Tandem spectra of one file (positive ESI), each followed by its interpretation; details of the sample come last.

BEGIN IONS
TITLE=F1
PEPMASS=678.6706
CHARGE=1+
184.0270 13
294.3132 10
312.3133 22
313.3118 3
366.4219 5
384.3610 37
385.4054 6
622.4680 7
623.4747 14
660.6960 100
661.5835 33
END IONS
Best ion formula, uncertain: C44H88NO3+. tR 3795 s.

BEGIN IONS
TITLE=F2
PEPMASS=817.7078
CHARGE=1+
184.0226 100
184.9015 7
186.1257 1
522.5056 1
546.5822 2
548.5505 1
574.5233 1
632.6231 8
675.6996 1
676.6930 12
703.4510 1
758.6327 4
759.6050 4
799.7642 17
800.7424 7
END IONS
Composition C47H98N2O6P+; not identified further. A better scan would help confirm this. tR 3800 s.

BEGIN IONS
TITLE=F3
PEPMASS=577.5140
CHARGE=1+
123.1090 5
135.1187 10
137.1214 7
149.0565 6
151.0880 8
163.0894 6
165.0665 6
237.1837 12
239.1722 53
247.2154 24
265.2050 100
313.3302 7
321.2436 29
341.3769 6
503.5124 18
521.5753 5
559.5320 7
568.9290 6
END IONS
Best ion formula, uncertain: C37H69O4+. A better scan would help confirm this. tR 3801 s.

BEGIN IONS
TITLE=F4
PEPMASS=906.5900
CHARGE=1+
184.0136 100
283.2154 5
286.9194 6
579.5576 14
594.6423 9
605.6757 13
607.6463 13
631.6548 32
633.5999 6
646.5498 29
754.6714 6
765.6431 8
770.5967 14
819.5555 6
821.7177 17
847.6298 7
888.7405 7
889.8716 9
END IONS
Best ion formula, uncertain: C47H87NO13P+. What was isolated is the M+2 isotope of that ion. tR 3803 s.

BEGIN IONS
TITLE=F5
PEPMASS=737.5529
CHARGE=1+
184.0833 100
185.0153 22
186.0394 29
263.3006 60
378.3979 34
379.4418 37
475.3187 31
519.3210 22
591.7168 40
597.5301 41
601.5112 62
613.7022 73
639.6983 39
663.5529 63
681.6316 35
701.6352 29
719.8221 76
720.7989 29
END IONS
Best ion formula, uncertain: C42H78N2O6P+. A better scan would help confirm this. tR 3811 s.

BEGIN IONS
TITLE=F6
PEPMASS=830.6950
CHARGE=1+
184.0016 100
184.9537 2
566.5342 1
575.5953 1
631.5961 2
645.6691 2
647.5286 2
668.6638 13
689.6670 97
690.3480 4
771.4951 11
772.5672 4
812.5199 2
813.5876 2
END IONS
Best ion formula, uncertain: C48H97NO7P+. A better scan would help confirm this. tR 3815 s.

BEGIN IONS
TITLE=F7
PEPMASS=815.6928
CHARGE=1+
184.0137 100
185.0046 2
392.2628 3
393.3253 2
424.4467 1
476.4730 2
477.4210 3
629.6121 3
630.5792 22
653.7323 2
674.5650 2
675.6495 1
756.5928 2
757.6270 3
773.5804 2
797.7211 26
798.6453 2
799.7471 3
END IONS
Likely the lipid SM 42:1;O2 (C47H95N2O6P, [M+H]+). A better scan would help confirm this. tR 3819 s.
Assigned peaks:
184.0137 C7H7NO3P+

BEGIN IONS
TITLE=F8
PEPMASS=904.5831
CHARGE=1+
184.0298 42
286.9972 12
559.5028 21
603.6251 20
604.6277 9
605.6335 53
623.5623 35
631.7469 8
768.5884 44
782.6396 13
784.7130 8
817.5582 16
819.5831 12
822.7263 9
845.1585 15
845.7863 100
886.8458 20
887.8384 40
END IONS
Best ion formula, uncertain: C47H87NO13P+. tR 3823 s.

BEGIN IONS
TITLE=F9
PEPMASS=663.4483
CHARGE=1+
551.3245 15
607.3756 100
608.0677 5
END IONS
Composition C42H64O4P+; not identified further. A better scan would help confirm this. Much of the strong signal is not assigned to this ion. tR 3827 s.

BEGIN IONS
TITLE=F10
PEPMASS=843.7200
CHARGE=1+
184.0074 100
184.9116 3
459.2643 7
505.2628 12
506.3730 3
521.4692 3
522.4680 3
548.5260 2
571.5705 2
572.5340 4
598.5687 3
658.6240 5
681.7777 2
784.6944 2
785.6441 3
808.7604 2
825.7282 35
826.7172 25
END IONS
Best ion formula, uncertain: C49H100N2O6P+. A better scan would help confirm this. tR 3836 s.

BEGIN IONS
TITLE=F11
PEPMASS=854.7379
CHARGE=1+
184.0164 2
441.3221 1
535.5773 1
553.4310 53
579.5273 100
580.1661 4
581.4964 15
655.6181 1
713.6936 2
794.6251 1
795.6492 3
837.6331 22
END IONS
Composition C51H100NO8+; not identified further. A better scan would help confirm this. tR 3839 s.

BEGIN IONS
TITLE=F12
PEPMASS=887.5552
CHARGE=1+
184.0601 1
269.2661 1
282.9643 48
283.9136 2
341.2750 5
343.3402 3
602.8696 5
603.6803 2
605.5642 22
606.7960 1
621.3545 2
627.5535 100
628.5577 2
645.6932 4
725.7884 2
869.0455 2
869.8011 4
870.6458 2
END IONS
Likely the lipid PI 38:4 (C47H83O13P, [M+H]+). A better scan would help confirm this. tR 3850 s.
Assigned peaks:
627.5535 C38H75O6+

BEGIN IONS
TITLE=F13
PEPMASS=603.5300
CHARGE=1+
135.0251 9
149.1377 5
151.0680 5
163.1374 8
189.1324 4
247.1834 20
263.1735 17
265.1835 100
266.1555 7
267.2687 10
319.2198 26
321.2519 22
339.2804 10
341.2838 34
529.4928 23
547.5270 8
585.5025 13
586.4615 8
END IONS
Best ion formula, uncertain: C39H71O4+. tR 3860 s.

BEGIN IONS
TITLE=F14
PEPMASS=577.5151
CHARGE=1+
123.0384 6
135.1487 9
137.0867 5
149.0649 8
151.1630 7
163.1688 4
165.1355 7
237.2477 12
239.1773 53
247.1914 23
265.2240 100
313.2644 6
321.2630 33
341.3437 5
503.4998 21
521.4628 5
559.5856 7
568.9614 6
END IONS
Composition C37H69O4+; not identified further. A better scan would help confirm this. tR 3868 s.

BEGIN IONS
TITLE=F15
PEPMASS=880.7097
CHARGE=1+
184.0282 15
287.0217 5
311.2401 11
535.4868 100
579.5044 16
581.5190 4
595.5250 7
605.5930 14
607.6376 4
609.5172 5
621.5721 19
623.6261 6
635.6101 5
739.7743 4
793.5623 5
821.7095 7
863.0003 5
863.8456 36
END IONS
Best ion formula, uncertain: C52H99NO7P+. A better scan would help confirm this. tR 3879 s.

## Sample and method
Source: Homo sapiens
Mass spectrometer: LTQ Orbitrap Velos
Preparation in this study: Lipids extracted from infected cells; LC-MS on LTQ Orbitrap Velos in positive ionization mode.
Material: cells
Method: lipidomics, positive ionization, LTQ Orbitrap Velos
Time: 24 h post-infection
Treatment: mock infection
Dose: MOI 5
Strain: 2B4
Study: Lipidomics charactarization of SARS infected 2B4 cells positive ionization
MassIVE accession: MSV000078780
